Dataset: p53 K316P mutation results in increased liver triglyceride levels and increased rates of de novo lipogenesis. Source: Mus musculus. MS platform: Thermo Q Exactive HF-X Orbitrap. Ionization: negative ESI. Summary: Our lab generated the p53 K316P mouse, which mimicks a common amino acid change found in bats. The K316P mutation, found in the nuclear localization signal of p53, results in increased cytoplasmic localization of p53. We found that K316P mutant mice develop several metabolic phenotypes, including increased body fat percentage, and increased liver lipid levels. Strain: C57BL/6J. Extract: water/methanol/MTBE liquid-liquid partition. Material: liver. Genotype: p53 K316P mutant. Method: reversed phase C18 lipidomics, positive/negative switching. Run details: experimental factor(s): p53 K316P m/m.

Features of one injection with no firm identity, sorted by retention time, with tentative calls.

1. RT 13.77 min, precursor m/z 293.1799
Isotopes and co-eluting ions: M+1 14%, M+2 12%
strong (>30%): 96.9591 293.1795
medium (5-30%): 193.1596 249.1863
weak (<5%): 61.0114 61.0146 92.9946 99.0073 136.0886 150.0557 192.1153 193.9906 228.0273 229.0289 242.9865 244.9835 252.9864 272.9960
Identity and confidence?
Likely formula C14H30O4S ([M-H]-, ion C14H29O4S-).

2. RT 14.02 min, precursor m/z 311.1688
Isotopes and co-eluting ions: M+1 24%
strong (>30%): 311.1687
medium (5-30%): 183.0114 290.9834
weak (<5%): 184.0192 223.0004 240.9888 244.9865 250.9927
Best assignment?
Likely formula C17H28O3S ([M-H]-, ion C17H27O3S-).

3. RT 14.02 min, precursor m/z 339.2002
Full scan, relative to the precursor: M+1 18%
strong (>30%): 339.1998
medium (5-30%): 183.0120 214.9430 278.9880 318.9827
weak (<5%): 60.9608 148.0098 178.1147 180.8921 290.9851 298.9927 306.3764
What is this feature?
Best ion formula, uncertain: C19H31O3S-. This scan alone may not settle the call.
